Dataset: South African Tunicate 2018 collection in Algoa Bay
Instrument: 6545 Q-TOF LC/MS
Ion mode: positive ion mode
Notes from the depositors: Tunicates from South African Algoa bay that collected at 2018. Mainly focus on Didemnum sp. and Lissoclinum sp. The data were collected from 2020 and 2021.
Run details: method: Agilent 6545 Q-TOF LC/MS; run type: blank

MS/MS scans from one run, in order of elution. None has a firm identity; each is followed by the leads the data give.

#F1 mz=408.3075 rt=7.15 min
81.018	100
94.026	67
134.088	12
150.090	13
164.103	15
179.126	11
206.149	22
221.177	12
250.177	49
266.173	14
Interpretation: No confident match or formula.

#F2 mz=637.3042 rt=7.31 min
57.070	100	C4H9+
89.059	35
147.116	32	C11H15+
337.022	93	C11H15O8P2+
338.025	24
393.083	45
469.120	33	C21H27O8P2+
525.177	47	C25H35O8P2+
581.244	34	C29H43O8P2+ loss of C4H8
582.237	22
Interpretation: C33H51O8P2+; most likely C33H50O8P2 as [M+H]+. No structure assigned.
Possible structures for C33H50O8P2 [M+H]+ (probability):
  CC(C)(C)c1ccc(OP2(=O)OCC3(CO2)COP(=O)(Oc2ccc(C(C)(C)C)cc2C(C)(C)C)OC3)c(C(C)(C)C)c1 (0.48)
  none of these (0.52)

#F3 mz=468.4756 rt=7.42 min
57.069	17	C4H9+
85.099	12
89.059	21
133.086	11
212.235	85
213.244	10
230.249	13	C14H32NO+
283.264	60	C18H35O2+
284.268	8
468.476	100	C30H62NO2+ precursor
Interpretation: Best ion formula, uncertain: C30H62NO2+. A better scan would help confirm this.
Possible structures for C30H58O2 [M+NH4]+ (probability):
  Cetyl myristoleate, CCCCC=CCCCCCCCC(=O)OCCCCCCCCCCCCCCCC (0.06)
  10-methylundecyl octadec-9-enoate, CCCCCCCCC=CCCCCCCCC(=O)OCCCCCCCCCC(C)C (0.04)
  Lauryl oleate, CCCCCCCCC=CCCCCCCCC(=O)OCCCCCCCCCCCC (0.03)
  none of these (0.87)

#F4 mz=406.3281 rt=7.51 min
133.085	10
143.083	6
195.119	5
196.125	6
220.093	5
225.160	6
245.186	6
360.321	100	C22H43NNaO+ loss of CH2O2
361.323	20
406.327	56	C23H45NNaO3+ precursor
Interpretation: Best ion formula, uncertain: C23H45NNaO3+. This ion alone may not settle the call.

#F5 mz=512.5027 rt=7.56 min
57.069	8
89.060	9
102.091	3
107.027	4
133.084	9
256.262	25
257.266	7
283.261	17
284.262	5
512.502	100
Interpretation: Composition C32H66NO3+; not identified further. A better scan would help confirm this.

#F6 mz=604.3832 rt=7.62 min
87.044	15	C4H7O2+
177.127	18	C12H17O+ (*Cc1cc(C)c(O)c(C(C)(C)C)c1)
207.100	69	C12H15O3+
208.104	16
263.163	100	C16H23O3+ (*CCOC(=O)CCc1cc(C)c(O)c(C(C)(C)C)c1)
264.167	25
475.231	14	C26H35O8+
476.233	5
604.387	6	C34H54NO8+ precursor
Interpretation: [M+NH4]+ of C34H50O8, probably Cc1cc(CCC(=O)OCCOCCOCCOC(=O)CCc2cc(C)c(O)c(C(C)(C)C)c2)cc(C(C)(C)C)c1O.
Possible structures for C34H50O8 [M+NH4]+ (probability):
  Cc1cc(CCC(=O)OCCOCCOCCOC(=O)CCc2cc(C)c(O)c(C(C)(C)C)c2)cc(C(C)(C)C)c1O (0.74)
  Cc1cc(O)c(C(C)(C)C)cc1CCC(=O)OCCOCCOCCOC(=O)CCc1cc(C(C)(C)C)c(O)cc1C (0.05)
  none of these (0.21)

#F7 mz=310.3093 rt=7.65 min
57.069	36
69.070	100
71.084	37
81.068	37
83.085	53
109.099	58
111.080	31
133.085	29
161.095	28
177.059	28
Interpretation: Best ion formula, uncertain: C20H40NO+. Much of the strong signal is not assigned to this ion.

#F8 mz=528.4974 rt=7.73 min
55.055	8	C4H7+
89.059	17
158.106	7
177.124	9
207.102	22
263.160	13
283.262	100	C18H35O2+
284.262	18
329.208	7
528.499	57	C32H66NO4+ precursor
Interpretation: Best ion formula, uncertain: C32H66NO4+. Likely class: Fatty Acyls. A better scan would help confirm this.

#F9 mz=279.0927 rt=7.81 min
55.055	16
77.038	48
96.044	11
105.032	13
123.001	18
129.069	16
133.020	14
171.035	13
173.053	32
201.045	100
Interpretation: [M+H]+ of C18H15OP: Triphenylphosphine oxide, O=P(c1ccccc1)(c1ccccc1)c1ccccc1.

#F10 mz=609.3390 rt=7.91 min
89.060	2
175.095	1
207.102	1	C12H15O3+
221.132	1	C17H17+
270.271	1
347.147	1
609.339	100	C34H50NaO8+ precursor
Interpretation: Best ion formula, uncertain: C34H50NaO8+. A better scan would help confirm this.

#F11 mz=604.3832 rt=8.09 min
87.044	44	C4H7O2+
89.059	6
121.064	28	C8H9O+
161.094	5
163.075	25	C10H11O2+
177.127	100	C12H17O+ (*Cc1cc(C)c(O)c(C(C)(C)C)c1)
178.131	18
207.101	21	C12H15O3+
219.138	9	C14H19O2+ (*C(=O)CCc1cc(C)c(O)c(C(C)(C)C)c1)
263.163	11	C16H23O3+ (*CCOC(=O)CCc1cc(C)c(O)c(C(C)(C)C)c1)
Interpretation: [M+NH4]+ of C34H50O8, probably Cc1cc(CCC(=O)OCCOCCOCCOC(=O)CCc2cc(C)c(O)c(C(C)(C)C)c2)cc(C(C)(C)C)c1O. Likely class: Benzene and substituted derivatives.
Possible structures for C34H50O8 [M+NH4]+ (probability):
  Cc1cc(CCC(=O)OCCOCCOCCOC(=O)CCc2cc(C)c(O)c(C(C)(C)C)c2)cc(C(C)(C)C)c1O (0.70)
  Cc1cc(CCC(=O)OCCOCCOCCOC(=O)CCc2cc(C)c(O)c(C(C)(C)C)c2)cc(CC(C)C)c1O (0.03)
  none of these (0.27)

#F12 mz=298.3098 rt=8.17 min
56.049	3	C3H6N+
57.070	10	C4H9+
71.085	2	C5H11+
74.059	18	C3H8NO+
101.094	1
155.083	2
240.232	2	C15H30NO+ loss of C4H10
253.193	2
298.309	100	C19H40NO+ precursor
Interpretation: C19H40NO+; most likely C19H39NO as [M+H]+. No structure assigned.

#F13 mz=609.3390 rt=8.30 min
71.085	2	C5H11+
73.067	1
83.048	1	C5H7O+
88.060	2
89.059	1
133.084	1
191.092	1	C8H15O5+
257.230	1
594.526	1
609.339	100	C34H50NaO8+ precursor
Interpretation: [M+Na]+ of C34H50O8; best candidate, uncertain: Cc1cc(CCC(=O)OCCOCCOCCOC(=O)CCc2cc(C)c(O)c(C(C)(C)C)c2)cc(C(C)(C)C)c1O. This ion alone may not settle the call.

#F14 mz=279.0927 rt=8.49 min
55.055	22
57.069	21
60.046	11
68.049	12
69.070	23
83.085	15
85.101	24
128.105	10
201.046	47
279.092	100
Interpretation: [M+H]+ of C18H15OP, probably Triphenylphosphine oxide, O=P(c1ccccc1)(c1ccccc1)c1ccccc1.

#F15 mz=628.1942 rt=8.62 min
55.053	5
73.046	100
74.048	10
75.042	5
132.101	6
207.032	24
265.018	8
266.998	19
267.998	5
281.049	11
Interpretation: Likely siloxane background ion.

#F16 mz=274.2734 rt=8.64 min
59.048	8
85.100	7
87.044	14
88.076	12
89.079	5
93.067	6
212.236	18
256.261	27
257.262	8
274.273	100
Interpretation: Composition C16H36NO2+; not identified further.

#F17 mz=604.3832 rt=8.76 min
87.044	25	C4H7O2+
121.064	27	C8H9O+
122.068	6
161.096	13	C11H13O+
163.075	25	C10H11O2+
177.127	100	C12H17O+ (*Cc1cc(C)c(O)c(C(C)(C)C)c1)
178.130	22
219.137	11	C14H19O2+ (*C(=O)CCc1cc(C)c(O)c(C(C)(C)C)c1)
Interpretation: [M+NH4]+ of C34H50O8, probably Cc1cc(CCC(=O)OCCOCCOCCOC(=O)CCc2cc(C)c(O)c(C(C)(C)C)c2)cc(C(C)(C)C)c1O.
Possible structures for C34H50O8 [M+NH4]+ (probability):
  Cc1cc(CCC(=O)OCCOCCOCCOC(=O)CCc2cc(C)c(O)c(C(C)(C)C)c2)cc(C(C)(C)C)c1O (0.72)
  Cc1cc(CCC(=O)OCCOCCOCCOC(=O)CCc2cc(C)c(O)c(C(C)(C)C)c2)cc(CC(C)C)c1O (0.03)
  none of these (0.25)

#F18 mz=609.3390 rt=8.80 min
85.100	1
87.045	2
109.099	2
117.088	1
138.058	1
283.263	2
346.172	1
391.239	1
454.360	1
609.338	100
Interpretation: Best ion formula, uncertain: C34H50NaO8+. A better scan would help confirm this.

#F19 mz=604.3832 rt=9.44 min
57.069	6	C4H9+ (*C(C)(C)C)
87.044	28	C4H7O2+
121.064	34	C8H9O+
161.096	13	C11H13O+
163.075	31	C10H11O2+
177.127	100	C12H17O+ (*Cc1cc(C)c(O)c(C(C)(C)C)c1)
178.130	19
219.137	13	C14H19O2+ (*C(=O)CCc1cc(C)c(O)c(C(C)(C)C)c1)
Interpretation: [M+NH4]+ of C34H50O8, probably Cc1cc(CCC(=O)OCCOCCOCCOC(=O)CCc2cc(C)c(O)c(C(C)(C)C)c2)cc(C(C)(C)C)c1O.
Possible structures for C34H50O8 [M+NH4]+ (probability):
  Cc1cc(CCC(=O)OCCOCCOCCOC(=O)CCc2cc(C)c(O)c(C(C)(C)C)c2)cc(C(C)(C)C)c1O (0.72)
  Cc1cc(CCC(=O)OCCOCCOCCOC(=O)CCc2cc(C)c(O)c(C(C)(C)C)c2)cc(CC(C)C)c1O (0.03)
  none of these (0.25)

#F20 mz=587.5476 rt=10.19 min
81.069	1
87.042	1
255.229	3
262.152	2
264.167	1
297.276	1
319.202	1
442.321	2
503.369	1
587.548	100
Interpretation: Best ion formula, uncertain: C36H72N2NaO2+. This ion alone may not settle the call.

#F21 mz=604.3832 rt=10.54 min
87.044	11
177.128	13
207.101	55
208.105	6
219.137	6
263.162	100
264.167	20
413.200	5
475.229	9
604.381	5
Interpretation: Best ion formula, uncertain: C34H54NO8+. A better scan would help confirm this.

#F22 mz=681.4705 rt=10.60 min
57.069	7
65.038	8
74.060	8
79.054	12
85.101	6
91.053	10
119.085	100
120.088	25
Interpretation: Small ions: 119.085 C9H11+, 85.101 C6H13+, 79.054 C6H7+, 74.060 C3H8NO+, 65.038 C5H5+, 57.069 C4H9+.

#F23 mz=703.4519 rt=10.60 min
57.069	21	C4H9+
71.086	39	C5H11+
73.065	17	C4H9O+
89.059	10
283.264	22	C18H35O2+
285.265	16
335.201	9	C23H27O2+
336.225	13
613.562	12
703.452	100	C42H64NaO7+ precursor
Interpretation: Best ion formula, uncertain: C42H64NaO7+. A better scan would help confirm this.
Possible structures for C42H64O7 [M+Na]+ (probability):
  CCCCCCCCCCCCCCCCCC(=O)OCC(O)C1OC(c2ccc(C)c(C)c2)OC2COC(c3ccc(C)c(C)c3)OC21 (0.26)
  none of these (0.74)

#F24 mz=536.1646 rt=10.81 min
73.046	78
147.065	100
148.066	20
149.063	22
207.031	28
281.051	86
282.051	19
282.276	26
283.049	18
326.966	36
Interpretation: Likely siloxane background ion. A better scan would help confirm this.

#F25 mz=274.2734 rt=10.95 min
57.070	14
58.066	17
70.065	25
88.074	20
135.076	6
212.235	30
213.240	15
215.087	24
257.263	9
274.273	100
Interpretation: Composition C16H36NO2+; not identified further.

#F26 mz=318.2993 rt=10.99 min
58.065	48	C3H8N+
70.064	100
88.075	75	C4H10NO+
Interpretation: Best ion formula, uncertain: C18H40NO3+.
Possible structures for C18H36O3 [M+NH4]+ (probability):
  15-propoxypentadecanoic acid, CCCOCCCCCCCCCCCCCCC(=O)O (0.05)
  16-ethoxyhexadecanoic acid, CCOCCCCCCCCCCCCCCCC(=O)O (0.04)
  10(S)-Hydroxyoctadecanoic acid, CCCCCCCCC(O)CCCCCCCCC(=O)O (0.04)
  none of these (0.87)

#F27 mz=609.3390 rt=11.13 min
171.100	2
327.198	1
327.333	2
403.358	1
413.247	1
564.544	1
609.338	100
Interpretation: Best ion formula, uncertain: C34H50NaO8+. A better scan would help confirm this.

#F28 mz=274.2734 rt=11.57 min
57.070	35	C4H9+
88.075	42	C4H10NO+
106.086	12	C4H12NO2+
213.242	22
235.068	13
256.228	12
256.262	24
274.274	100	C16H36NO2+ precursor
Interpretation: C16H36NO2+; most likely C16H35NO2 as [M+H]+. No structure assigned. A better scan would help confirm this.
Possible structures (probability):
  Lauryldiethanolamine, CCCCCCCCCCCCN(CCO)CCO as [M+H]+ (0.23)
  3-(tridecylamino)propane-1,2-diol, CCCCCCCCCCCCCNCC(O)CO as [M+H]+ (0.08)
  Palmitic acid, CCCCCCCCCCCCCCCC(=O)O as [M+NH4]+ (0.03)
  none of these (0.66)

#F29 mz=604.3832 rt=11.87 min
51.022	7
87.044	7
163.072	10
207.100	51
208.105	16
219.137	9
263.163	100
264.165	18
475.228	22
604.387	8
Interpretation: Best ion formula, uncertain: C34H54NO8+. A better scan would help confirm this.

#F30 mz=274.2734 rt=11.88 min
57.070	100	C4H9+
70.065	43	C4H8N+
71.086	45	C5H11+
Interpretation: Composition C16H36NO2+; not identified further. Likely class: Fatty Acyls.
Possible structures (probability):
  Octyl octanoate, CCCCCCCCOC(=O)CCCCCCC as [M+NH4]+ (0.25)
  Lauryldiethanolamine, CCCCCCCCCCCCN(CCO)CCO as [M+H]+ (0.16)
  nonyl heptanoate, CCCCCCCCCOC(=O)CCCCCC as [M+NH4]+ (0.08)
  6-methylheptyl 6-methylheptanoate, CC(C)CCCCCOC(=O)CCCCC(C)C as [M+NH4]+ (0.06)
  octyl 6-methylheptanoate, CCCCCCCCOC(=O)CCCCC(C)C as [M+NH4]+ (0.06)
  none of these (0.39)

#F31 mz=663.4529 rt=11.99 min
57.070	21	C4H9+ (*C(C)(C)C)
327.078	9	C18H16O4P+
383.140	25	C22H24O4P+
384.143	7
439.202	69	C26H32O4P+
440.206	24
495.265	100	C30H40O4P+
496.268	55
551.326	19	C34H48O4P+
552.329	10
Interpretation: [M+H]+ of C42H63O4P, probably Tris(2,4-di-tert-butylphenyl)phosphate, CC(C)(C)c1ccc(OP(=O)(Oc2ccc(C(C)(C)C)cc2C(C)(C)C)Oc2ccc(C(C)(C)C)cc2C(C)(C)C)c(C(C)(C)C)c1. Likely class: Organic phosphoric acids and derivatives.
Possible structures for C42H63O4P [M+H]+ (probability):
  Tris(2,4-di-tert-butylphenyl)phosphate, CC(C)(C)c1ccc(OP(=O)(Oc2ccc(C(C)(C)C)cc2C(C)(C)C)Oc2ccc(C(C)(C)C)cc2C(C)(C)C)c(C(C)(C)C)c1 (0.82)
  none of these (0.18)

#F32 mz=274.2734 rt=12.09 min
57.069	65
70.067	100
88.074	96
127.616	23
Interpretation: Composition C16H36NO2+; not identified further. A better scan would help confirm this. Much of the strong signal is not assigned to this ion.

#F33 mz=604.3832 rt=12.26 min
71.085	8	C5H11+
87.043	6	C4H7O2+
133.088	16
177.127	7	C12H17O+ (*Cc1cc(C)c(O)c(C(C)(C)C)c1)
178.130	8
207.100	72
208.104	21
239.150	8	C10H23O6+
263.164	100	C16H23O3+ (*CCOC(=O)CCc1cc(C)c(O)c(C(C)(C)C)c1)
264.165	21
Interpretation: [M+NH4]+ of C34H50O8, probably Cc1cc(CCC(=O)OCCOCCOCCOC(=O)CCc2cc(C)c(O)c(C(C)(C)C)c2)cc(C(C)(C)C)c1O.
Possible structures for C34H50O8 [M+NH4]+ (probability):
  Cc1cc(CCC(=O)OCCOCCOCCOC(=O)CCc2cc(C)c(O)c(C(C)(C)C)c2)cc(C(C)(C)C)c1O (0.71)
  Cc1cc(O)c(C(C)(C)C)cc1CCC(=O)OCCOCCOCCOC(=O)CCc1cc(C(C)(C)C)c(O)cc1C (0.05)
  none of these (0.24)

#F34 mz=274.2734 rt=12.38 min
58.065	100	C3H8N+
65.039	69	C5H5+
70.065	43	C4H8N+
Interpretation: C16H36NO2+; most likely C16H35NO2 as [M+H]+. No structure assigned.
Possible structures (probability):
  Ethyl myristate, CCCCCCCCCCCCCC(=O)OCC as [M+NH4]+ (0.09)
  Butyl laurate, CCCCCCCCCCCC(=O)OCCCC as [M+NH4]+ (0.03)
  1-pentoxy-N-(1-pentoxypropyl)propan-1-amine, CCCCCOC(CC)NC(CC)OCCCCC as [M+H]+ (0.03)
  none of these (0.85)
